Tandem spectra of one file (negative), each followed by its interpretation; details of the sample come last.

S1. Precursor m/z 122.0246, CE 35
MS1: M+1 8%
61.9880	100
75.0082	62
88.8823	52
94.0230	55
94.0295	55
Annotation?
Tentative composition C6H4NO2-. This scan alone may not settle the call. Much of the strong signal is not assigned to this ion. Observed at 33 s.

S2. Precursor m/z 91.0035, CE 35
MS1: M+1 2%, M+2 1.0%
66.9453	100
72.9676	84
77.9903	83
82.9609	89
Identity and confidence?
Likely inorganic or metal-containing ion. Observed at 33 s.

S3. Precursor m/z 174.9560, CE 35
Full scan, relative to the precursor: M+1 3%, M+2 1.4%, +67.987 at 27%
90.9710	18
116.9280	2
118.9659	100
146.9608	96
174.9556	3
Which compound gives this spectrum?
Reads as calcium adduct ion (CaC3H3O6-). Observed at 34 s.

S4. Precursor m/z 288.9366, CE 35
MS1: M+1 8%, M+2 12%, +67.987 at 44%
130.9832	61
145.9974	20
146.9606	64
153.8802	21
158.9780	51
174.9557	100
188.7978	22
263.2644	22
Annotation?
Likely inorganic or metal-containing ion. Observed at 34 s.

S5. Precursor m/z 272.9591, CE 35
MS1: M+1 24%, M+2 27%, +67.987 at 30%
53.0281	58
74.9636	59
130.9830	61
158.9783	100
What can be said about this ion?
Likely inorganic or metal-containing ion. Observed at 34 s.

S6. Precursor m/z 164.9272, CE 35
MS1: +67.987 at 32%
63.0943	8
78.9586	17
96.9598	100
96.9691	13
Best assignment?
Likely inorganic or metal-containing ion. Observed at 34 s.

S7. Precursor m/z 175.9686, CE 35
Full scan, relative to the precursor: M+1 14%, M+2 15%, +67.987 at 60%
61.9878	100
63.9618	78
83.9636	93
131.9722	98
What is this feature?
Likely inorganic or metal-containing ion. Observed at 34 s.

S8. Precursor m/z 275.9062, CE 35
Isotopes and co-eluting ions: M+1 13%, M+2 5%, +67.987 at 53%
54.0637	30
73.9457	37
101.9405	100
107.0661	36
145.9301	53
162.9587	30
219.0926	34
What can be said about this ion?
Likely inorganic or metal-containing ion. Observed at 35 s.

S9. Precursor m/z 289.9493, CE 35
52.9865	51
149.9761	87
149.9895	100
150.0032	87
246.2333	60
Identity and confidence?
Likely inorganic or metal-containing ion. This scan alone may not settle the call. The spectrum may be mixed. Observed at 35 s.

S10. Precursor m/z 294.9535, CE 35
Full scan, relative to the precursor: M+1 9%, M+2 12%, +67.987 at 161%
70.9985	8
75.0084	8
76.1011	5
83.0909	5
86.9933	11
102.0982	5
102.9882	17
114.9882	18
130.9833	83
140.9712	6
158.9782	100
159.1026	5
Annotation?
Likely inorganic or metal-containing ion. Observed at 35 s.

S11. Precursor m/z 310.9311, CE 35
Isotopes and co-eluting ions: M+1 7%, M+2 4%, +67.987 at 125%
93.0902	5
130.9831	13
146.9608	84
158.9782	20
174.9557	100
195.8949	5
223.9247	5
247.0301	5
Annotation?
Likely inorganic or metal-containing ion. Observed at 35 s.

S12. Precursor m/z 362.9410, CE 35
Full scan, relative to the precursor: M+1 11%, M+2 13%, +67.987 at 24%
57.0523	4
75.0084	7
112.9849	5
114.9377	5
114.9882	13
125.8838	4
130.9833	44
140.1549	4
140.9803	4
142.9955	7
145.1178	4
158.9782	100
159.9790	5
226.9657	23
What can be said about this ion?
Likely inorganic or metal-containing ion. Observed at 36 s.

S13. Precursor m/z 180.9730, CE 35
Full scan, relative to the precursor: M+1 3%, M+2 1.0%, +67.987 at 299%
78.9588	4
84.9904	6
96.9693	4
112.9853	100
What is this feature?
Likely inorganic or metal-containing ion. Observed at 36 s.

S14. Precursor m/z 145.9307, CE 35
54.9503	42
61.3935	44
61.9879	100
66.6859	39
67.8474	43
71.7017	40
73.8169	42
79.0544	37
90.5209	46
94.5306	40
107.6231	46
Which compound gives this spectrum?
Likely inorganic or metal-containing ion. This scan alone may not settle the call. Observed at 36 s.

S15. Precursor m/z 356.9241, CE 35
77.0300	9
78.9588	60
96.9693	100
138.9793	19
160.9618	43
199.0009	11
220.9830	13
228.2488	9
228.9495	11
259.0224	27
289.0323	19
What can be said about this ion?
Likely inorganic or metal-containing ion. Observed at 36 s.

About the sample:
Species: Vibrio cholerae
Acquired on: Thermo Fusion Orbitrap
Sample metadata: method: rp neg; strain: N16961 background; material: bacterial cells; factor: mutanat; sample source: Bacterial origin
Dataset: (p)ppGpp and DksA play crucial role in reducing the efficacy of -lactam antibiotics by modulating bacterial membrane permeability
